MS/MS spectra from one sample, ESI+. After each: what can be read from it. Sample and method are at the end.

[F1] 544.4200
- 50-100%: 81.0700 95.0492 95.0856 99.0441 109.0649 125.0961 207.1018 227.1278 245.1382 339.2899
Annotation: Ion formula probably C30H58NO7+. RT 5.4 min.
Peak assignments: 81.0700 C6H9+ | 95.0492 C6H7O+ | 95.0856 C7H11+ | 99.0441 C5H7O2+ | 109.0649 C7H9O+ | 207.1018 C12H15O3+ | 227.1278 C12H19O4+ | 245.1382 C12H21O5+ | 339.2899 C21H39O3+

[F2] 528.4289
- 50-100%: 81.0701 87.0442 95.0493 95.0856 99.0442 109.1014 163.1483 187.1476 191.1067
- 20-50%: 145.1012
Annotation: Ion formula probably C30H58NO6+. RT 5.5 min.
Peak assignments: 81.0701 C6H9+ | 87.0442 C4H7O2+ | 95.0493 C6H7O+ | 95.0856 C7H11+ | 99.0442 C5H7O2+ | 109.1014 C8H13+ | 145.1012 C11H13+ | 163.1483 C12H19+ | 187.1476 C14H19+ | 191.1067 C12H15O2+

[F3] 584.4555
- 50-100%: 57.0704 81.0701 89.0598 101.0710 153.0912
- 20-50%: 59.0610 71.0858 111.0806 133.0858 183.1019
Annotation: Likely formula C33H58O7 ([M+NH4]+, ion C33H62NO7+). A better scan would help confirm this. RT 5.5 min.
Peak assignments: 57.0704 C4H9+ | 71.0858 C5H11+ | 81.0701 C6H9+ | 111.0806 C7H11O+ | 153.0912 C9H13O2+ | 183.1019 C10H15O3+

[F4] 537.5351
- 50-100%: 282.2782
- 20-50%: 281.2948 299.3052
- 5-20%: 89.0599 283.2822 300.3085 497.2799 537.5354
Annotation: Tentatively N-[2-(hexadecanoylamino)ethyl]hexadecanamide, CCCCCCCCCCCCCCCC(=O)NCCNC(=O)CCCCCCCCCCCCCCC or a related isomer (C34H68N2O2, [M+H]+). RT 5.5 min.
Peak assignments: 281.2948 C18H37N2+ | 282.2782 C18H36NO+ | 299.3052 C18H39N2O+ | 537.5354 C34H69N2O2+ (precursor)
Chance of each structure for C34H68N2O2 [M+H]+: N-[2-(hexadecanoylamino)ethyl]hexadecanamide, CCCCCCCCCCCCCCCC(=O)NCCNC(=O)CCCCCCCCCCCCCCC (67%) | none of these (33%)

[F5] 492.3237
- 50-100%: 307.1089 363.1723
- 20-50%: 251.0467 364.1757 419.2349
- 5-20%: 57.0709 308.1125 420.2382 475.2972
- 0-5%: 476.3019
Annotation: [M+NH4]+ of C28H43O4P; best candidate, uncertain: bis(2,4-ditert-butylphenyl) hydrogen phosphate, CC(C)(C)c1ccc(OP(=O)(O)Oc2ccc(C(C)(C)C)cc2C(C)(C)C)c(C(C)(C)C)c1. Class: Organic phosphoric acids and derivatives. RT 5.6 min.
Peak assignments: 251.0467 C12H12O4P+ | 307.1089 C16H20O4P+ | 363.1723 C20H28O4P+ | 419.2349 C24H36O4P+ loss of C4H11N | 475.2972 C28H44O4P+ loss of NH3
Chance of each structure for C28H43O4P [M+NH4]+: bis(2,4-ditert-butylphenyl) hydrogen phosphate, CC(C)(C)c1ccc(OP(=O)(O)Oc2ccc(C(C)(C)C)cc2C(C)(C)C)c(C(C)(C)C)c1 (64%) | bis(2,6-ditert-butylphenyl) hydrogen phosphate, CC(C)(C)c1cccc(C(C)(C)C)c1OP(=O)(O)Oc1c(C(C)(C)C)cccc1C(C)(C)C (4%) | bis(3,5-ditert-butylphenyl) hydrogen phosphate, CC(C)(C)c1cc(OP(=O)(O)Oc2cc(C(C)(C)C)cc(C(C)(C)C)c2)cc(C(C)(C)C)c1 (3%) | none of these (29%)

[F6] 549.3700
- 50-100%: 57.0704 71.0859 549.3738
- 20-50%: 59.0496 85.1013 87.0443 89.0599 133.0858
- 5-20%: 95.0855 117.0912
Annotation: Low-mass fragments fit 95.0855 C7H11+, 89.0599 C4H9O2+, 87.0443 C4H7O2+, 85.1013 C6H13+, 71.0859 C5H11+, 59.0496 C3H7O+, 57.0704 C4H9+. RT 5.6 min.

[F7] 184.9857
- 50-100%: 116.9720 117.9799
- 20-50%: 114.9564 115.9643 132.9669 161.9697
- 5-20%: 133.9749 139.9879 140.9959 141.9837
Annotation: Likely inorganic or metal-containing ion. RT 5.6 min.

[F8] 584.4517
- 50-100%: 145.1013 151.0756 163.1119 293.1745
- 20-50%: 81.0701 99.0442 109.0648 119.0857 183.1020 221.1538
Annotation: Ion formula probably C33H62NO7+. RT 5.7 min.
Peak assignments: 81.0701 C6H9+ | 99.0442 C5H7O2+ | 109.0648 C7H9O+ | 119.0857 C9H11+ | 145.1013 C11H13+ | 151.0756 C9H11O2+ | 163.1119 C11H15O+ | 183.1020 C10H15O3+ | 221.1538 C14H21O2+ | 293.1745 C17H25O4+

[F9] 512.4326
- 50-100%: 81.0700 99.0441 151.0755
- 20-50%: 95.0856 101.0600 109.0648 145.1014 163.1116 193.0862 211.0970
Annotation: Likely formula C30H54O5 ([M+NH4]+, ion C30H58NO5+). A better scan would help confirm this. RT 5.7 min.
Peak assignments: 81.0700 C6H9+ | 95.0856 C7H11+ | 99.0441 C5H7O2+ | 101.0600 C5H9O2+ | 109.0648 C7H9O+ | 145.1014 C11H13+ | 151.0755 C9H11O2+ | 163.1116 C11H15O+ | 193.0862 C11H13O3+ | 211.0970 C11H15O4+

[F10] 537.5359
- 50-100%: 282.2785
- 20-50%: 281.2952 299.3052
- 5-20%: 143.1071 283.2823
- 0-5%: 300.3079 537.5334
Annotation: Tentatively N-[2-(hexadecanoylamino)ethyl]hexadecanamide, CCCCCCCCCCCCCCCC(=O)NCCNC(=O)CCCCCCCCCCCCCCC or a related isomer (C34H68N2O2, [M+H]+). RT 5.7 min.
Peak assignments: 143.1071 C8H15O2+ | 281.2952 C18H37N2+ | 282.2785 C18H36NO+ | 299.3052 C18H39N2O+ | 537.5334 C34H69N2O2+ (precursor)
Chance of each structure for C34H68N2O2 [M+H]+: N-[2-(hexadecanoylamino)ethyl]hexadecanamide, CCCCCCCCCCCCCCCC(=O)NCCNC(=O)CCCCCCCCCCCCCCC (67%) | none of these (33%)

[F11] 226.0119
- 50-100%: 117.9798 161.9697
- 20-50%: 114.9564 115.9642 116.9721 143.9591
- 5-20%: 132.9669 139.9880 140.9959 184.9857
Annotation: Likely inorganic or metal-containing ion. RT 5.7 min.

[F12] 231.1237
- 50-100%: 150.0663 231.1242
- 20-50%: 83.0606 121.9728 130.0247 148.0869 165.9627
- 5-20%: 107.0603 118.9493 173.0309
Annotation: Likely formula C12H14N4O ([M+H]+, ion C12H15N4O+). A better scan would help confirm this. RT 5.8 min.
Peak assignments: 83.0606 C4H7N2+ | 107.0603 C6H7N2+ | 148.0869 C8H10N3+ loss of C4H5NO | 150.0663 C7H8N3O+ loss of C5H7N | 231.1242 C12H15N4O+ (precursor)

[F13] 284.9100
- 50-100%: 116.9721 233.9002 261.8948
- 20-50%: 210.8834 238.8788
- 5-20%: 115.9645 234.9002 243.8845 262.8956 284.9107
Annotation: Likely inorganic or metal-containing ion. RT 5.8 min.

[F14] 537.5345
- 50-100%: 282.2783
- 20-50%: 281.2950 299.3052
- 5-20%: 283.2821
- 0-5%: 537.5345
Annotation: Tentatively N-[2-(hexadecanoylamino)ethyl]hexadecanamide, CCCCCCCCCCCCCCCC(=O)NCCNC(=O)CCCCCCCCCCCCCCC or a related isomer (C34H68N2O2, [M+H]+). RT 5.9 min.
Peak assignments: 281.2950 C18H37N2+ | 282.2783 C18H36NO+ | 299.3052 C18H39N2O+ | 537.5345 C34H69N2O2+ (precursor)
Chance of each structure for C34H68N2O2 [M+H]+: N-[2-(hexadecanoylamino)ethyl]hexadecanamide, CCCCCCCCCCCCCCCC(=O)NCCNC(=O)CCCCCCCCCCCCCCC (68%) | none of these (32%)

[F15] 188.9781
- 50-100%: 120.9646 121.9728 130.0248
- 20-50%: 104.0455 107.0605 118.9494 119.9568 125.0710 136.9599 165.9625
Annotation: Likely inorganic or metal-containing ion. A better scan would help confirm this. RT 5.9 min.

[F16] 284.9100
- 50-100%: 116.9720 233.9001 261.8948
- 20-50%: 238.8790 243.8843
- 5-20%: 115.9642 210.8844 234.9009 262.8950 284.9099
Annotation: Likely inorganic or metal-containing ion. RT 6.0 min.

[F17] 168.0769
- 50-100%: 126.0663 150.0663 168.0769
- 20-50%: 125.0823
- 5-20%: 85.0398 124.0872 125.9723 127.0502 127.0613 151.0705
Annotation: Likely formula C7H9N3O2 ([M+H]+, ion C7H10N3O2+). RT 6.0 min.
Peak assignments: 85.0398 C3H5N2O+ loss of C4H5NO | 124.0872 C6H10N3+ loss of CO2 | 126.0663 C5H8N3O+ loss of C2H2O | 127.0502 C5H7N2O2+ loss of C2H3N | 150.0663 C7H8N3O+ loss of H2O | 168.0769 C7H10N3O2+ (precursor)

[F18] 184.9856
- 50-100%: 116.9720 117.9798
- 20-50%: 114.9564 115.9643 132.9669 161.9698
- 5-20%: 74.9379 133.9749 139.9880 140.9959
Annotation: Likely inorganic or metal-containing ion. RT 6.0 min.

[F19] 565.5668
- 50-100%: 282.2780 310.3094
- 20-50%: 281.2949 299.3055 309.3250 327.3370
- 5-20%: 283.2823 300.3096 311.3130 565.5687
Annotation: Likely N-[2-(hexadecanoylamino)ethyl]octadecanamide, CCCCCCCCCCCCCCCCCC(=O)NCCNC(=O)CCCCCCCCCCCCCCC or a close isomer (C36H72N2O2, [M+H]+). RT 6.0 min.
Peak assignments: 281.2949 C18H37N2+ | 282.2780 C18H36NO+ | 299.3055 C18H39N2O+ | 309.3250 C20H41N2+ | 310.3094 C20H40NO+ | 327.3370 C20H43N2O+ | 565.5687 C36H73N2O2+ (precursor)
Chance of each structure for C36H72N2O2 [M+H]+: N-[2-(hexadecanoylamino)ethyl]octadecanamide, CCCCCCCCCCCCCCCCCC(=O)NCCNC(=O)CCCCCCCCCCCCCCC (73%) | none of these (27%)

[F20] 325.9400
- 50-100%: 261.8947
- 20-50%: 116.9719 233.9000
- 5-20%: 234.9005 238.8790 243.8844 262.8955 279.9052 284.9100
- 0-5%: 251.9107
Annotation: Likely inorganic or metal-containing ion. RT 6.1 min.

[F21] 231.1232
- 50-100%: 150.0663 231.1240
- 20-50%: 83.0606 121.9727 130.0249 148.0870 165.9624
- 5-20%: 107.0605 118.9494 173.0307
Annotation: The ion is C12H15N4O+. A better scan would help confirm this. RT 6.2 min.

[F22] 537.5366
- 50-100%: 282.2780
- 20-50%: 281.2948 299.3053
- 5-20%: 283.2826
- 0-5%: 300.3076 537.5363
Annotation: Tentatively N-[2-(hexadecanoylamino)ethyl]hexadecanamide, CCCCCCCCCCCCCCCC(=O)NCCNC(=O)CCCCCCCCCCCCCCC or a related isomer (C34H68N2O2, [M+H]+). RT 6.2 min.
Peak assignments: 281.2948 C18H37N2+ | 282.2780 C18H36NO+ | 299.3053 C18H39N2O+ | 537.5363 C34H69N2O2+ (precursor)
Chance of each structure for C34H68N2O2 [M+H]+: N-[2-(hexadecanoylamino)ethyl]hexadecanamide, CCCCCCCCCCCCCCCC(=O)NCCNC(=O)CCCCCCCCCCCCCCC (68%) | none of these (32%)

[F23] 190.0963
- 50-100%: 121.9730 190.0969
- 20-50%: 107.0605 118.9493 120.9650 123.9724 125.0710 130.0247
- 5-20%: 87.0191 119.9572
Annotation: Ion formula probably C10H12N3O+. May be an in-source fragment. Some main peaks are unassigned, so the spectrum may be mixed. RT 6.3 min.

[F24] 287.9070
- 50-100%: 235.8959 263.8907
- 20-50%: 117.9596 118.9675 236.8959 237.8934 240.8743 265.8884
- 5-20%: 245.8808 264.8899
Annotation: Likely inorganic or metal-containing ion. RT 6.3 min.

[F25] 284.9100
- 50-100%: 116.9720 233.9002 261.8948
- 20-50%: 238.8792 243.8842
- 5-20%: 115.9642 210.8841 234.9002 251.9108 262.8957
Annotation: Likely inorganic or metal-containing ion. RT 6.3 min.

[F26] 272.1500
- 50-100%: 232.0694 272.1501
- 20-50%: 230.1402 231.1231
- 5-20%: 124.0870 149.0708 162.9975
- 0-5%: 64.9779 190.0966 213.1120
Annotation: Ion formula probably C14H18N5O+. This ion alone may not settle the call. RT 6.4 min.
Peak assignments: 124.0870 C6H10N3+ | 149.0708 C8H9N2O+ | 190.0966 C10H12N3O+ loss of C4H6N2 | 230.1402 C12H16N5+ loss of C2H2O | 231.1231 C12H15N4O+ loss of C2H3N | 272.1501 C14H18N5O+ (precursor)

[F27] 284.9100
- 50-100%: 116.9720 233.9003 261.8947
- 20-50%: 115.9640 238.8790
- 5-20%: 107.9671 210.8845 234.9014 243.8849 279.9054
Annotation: Likely inorganic or metal-containing ion. RT 6.5 min.

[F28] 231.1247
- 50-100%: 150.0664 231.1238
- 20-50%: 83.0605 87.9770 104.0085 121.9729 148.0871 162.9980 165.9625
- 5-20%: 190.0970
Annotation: Ion formula probably C12H15N4O+. A better scan would help confirm this. RT 6.5 min.

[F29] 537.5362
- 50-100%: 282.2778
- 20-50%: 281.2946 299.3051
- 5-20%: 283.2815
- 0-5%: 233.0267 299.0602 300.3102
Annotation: Tentatively N-[2-(hexadecanoylamino)ethyl]hexadecanamide, CCCCCCCCCCCCCCCC(=O)NCCNC(=O)CCCCCCCCCCCCCCC or a related isomer (C34H68N2O2, [M+H]+). RT 6.6 min.
Peak assignments: 281.2946 C18H37N2+ | 282.2778 C18H36NO+ | 299.3051 C18H39N2O+
Chance of each structure for C34H68N2O2 [M+H]+: N-[2-(hexadecanoylamino)ethyl]hexadecanamide, CCCCCCCCCCCCCCCC(=O)NCCNC(=O)CCCCCCCCCCCCCCC (67%) | none of these (33%)

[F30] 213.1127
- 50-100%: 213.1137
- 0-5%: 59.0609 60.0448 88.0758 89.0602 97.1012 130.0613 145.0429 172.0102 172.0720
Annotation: Low-mass fragments fit 97.1012 C7H13+, 89.0602 C4H9O2+, 88.0758 C4H10NO+, 60.0448 C2H6NO+, 59.0609 C2H7N2+. RT 6.6 min.

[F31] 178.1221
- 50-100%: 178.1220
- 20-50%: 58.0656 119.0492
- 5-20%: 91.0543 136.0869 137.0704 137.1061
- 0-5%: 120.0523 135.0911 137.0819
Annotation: Likely formula C11H16NO ([M]+, ion C11H16NO+). A better scan would help confirm this. RT 6.6 min.
Peak assignments: 58.0656 C3H8N+ | 91.0543 C7H7+ loss of C4H9NO | 119.0492 C8H7O+ loss of C3H9N | 178.1220 C11H16NO+ (precursor)
Chance of each structure for C11H16NO [M]+: trimethyl(phenacyl)azanium, C[N+](C)(C)CC(=O)c1ccccc1 (29%) | (3-formylphenyl)methyl-trimethylazanium, C[N+](C)(C)Cc1cccc(C=O)c1 (4%) | (2-formylphenyl)methyl-trimethylazanium, C[N+](C)(C)Cc1ccccc1C=O (3%) | none of these (64%)

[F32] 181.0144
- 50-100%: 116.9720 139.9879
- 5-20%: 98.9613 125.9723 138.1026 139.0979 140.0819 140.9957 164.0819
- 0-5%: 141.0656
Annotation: Reads as nickel adduct ion (NiC6H9N3+). RT 6.6 min.

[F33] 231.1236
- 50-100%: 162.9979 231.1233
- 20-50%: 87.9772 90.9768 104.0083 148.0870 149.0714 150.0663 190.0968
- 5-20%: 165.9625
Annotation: The ion is C12H15N4O+. A better scan would help confirm this. RT 6.7 min.

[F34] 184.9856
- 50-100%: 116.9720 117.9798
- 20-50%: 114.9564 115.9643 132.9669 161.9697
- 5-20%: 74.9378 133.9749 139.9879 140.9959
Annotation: Likely inorganic or metal-containing ion. RT 6.7 min.

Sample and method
Sample origin: Homo sapiens
MS platform: Q Exactive
Material: arm skin swab
Time: day 4
Extract: ethanol-water (9:1)
Method: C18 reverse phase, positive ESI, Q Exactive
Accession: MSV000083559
